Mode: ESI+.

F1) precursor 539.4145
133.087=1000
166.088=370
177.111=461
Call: Tentatively Octaethylene glycol monododecyl ether, CCCCCCCCCCCCOCCOCCOCCOCCOCCOCCOCCOCCO or a related isomer (C28H58O9, [M+H]+). Confidence 0.60. It comes off at 510 s.
Possible structures for C28H58O9 [M+H]+ (probability): Octaethylene glycol monododecyl ether, CCCCCCCCCCCCOCCOCCOCCOCCOCCOCCOCCOCCO 0.60; other 0.40

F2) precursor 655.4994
133.087=103
144.077=82
166.090=66
177.114=92
197.224=41 C14H29+
221.140=49 C10H21O5+
283.264=1000 C18H35O2+
284.267=258
285.275=52
333.188=61
421.242=52
595.332=42
Call: Tentative composition C34H71O11+. This ion alone may not settle the call. Confidence 0.68. It comes off at 562 s.

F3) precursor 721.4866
437.213=109 C21H34NaO8+
533.380=194
534.382=73
718.564=50
721.487=1000 C39H70NaO10+ precursor
Call: Tentative composition C39H70NaO10+. It comes off at 684 s.

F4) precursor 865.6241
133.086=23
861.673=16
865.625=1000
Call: Tentative composition C44H90NaO14+. This ion alone may not settle the call. Confidence 0.72. It comes off at 662 s.

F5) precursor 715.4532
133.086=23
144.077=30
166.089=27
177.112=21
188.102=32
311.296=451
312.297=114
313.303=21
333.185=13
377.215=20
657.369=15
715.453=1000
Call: Formula candidates: C38H68O10P+ (score 0.18, explains 100%). It comes off at 608 s.

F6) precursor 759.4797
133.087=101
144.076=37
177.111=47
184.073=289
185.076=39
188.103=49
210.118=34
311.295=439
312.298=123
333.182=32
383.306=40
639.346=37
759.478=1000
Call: Unassigned. It comes off at 604 s.

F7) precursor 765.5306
133.089=11
177.113=10
283.265=113 C18H35O2+
284.268=30
765.534=1000 C38H78NaO13+ precursor
Call: Tentative composition C38H78NaO13+. This ion alone may not settle the call. Confidence 0.68. It comes off at 555 s.

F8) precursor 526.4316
117.089=119 C6H13O2+
133.087=1000
177.113=735
183.211=241 C13H27+
184.216=84
221.139=131
227.238=123 C15H31O+
239.151=103
271.261=155 C17H35O2+
283.173=156 C12H27O7+
315.288=131
327.201=459 C14H31O8+ (loss of C13H29N)
328.204=101
509.407=226 C27H57O8+ (loss of NH3)
Call: Ion C27H60NO8+, likely [M+NH4]+ of C27H56O8; structure open. Class: Organooxygen compounds. This scan alone may not settle the call. Confidence 0.72. It comes off at 538 s.
Possible structures for C27H56O8 [M+NH4]+ (probability): CCCCCCCCCCCCCOCCOCCOCCOCCOCCOCCOCCO 0.13; CC(C)CCCCCCCCCCOCCOCCOCCOCCOCCOCCOCCO 0.11; other 0.76

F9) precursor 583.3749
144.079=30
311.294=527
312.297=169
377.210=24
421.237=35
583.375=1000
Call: Formula candidates: C32H56O7P+ (score 0.19, explains 100%). It comes off at 619 s.

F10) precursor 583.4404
117.090=126 C6H13O2+
133.086=1000
169.197=150
177.113=413
213.219=154 C14H29O+
283.263=210 C18H35O2+
Call: Likely Polidocanol, CCCCCCCCCCCCOCCOCCOCCOCCOCCOCCOCCOCCOCCO or a close isomer (C30H62O10, [M+H]+). Confidence 0.70. It comes off at 506 s.
Possible structures for C30H62O10 [M+H]+ (probability): Polidocanol, CCCCCCCCCCCCOCCOCCOCCOCCOCCOCCOCCOCCOCCO 0.70; CCCCCCCCCCCCC(O)COCCOCCOCCOCCOCCOCCOCCOCCO 0.04; other 0.26

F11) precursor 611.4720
133.087=140
144.076=52
166.090=58
177.114=93
283.262=1000 C18H35O2+
284.266=219
333.184=48
377.210=52
455.294=42
Call: Tentative composition C32H67O10+. This ion alone may not settle the call. Confidence 0.66. It comes off at 565 s.

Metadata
Organism listed for the study: Homo sapiens
Acquired on: maXis
Material: child mattress dust
Health: no asthma
Study: Mattress Dust
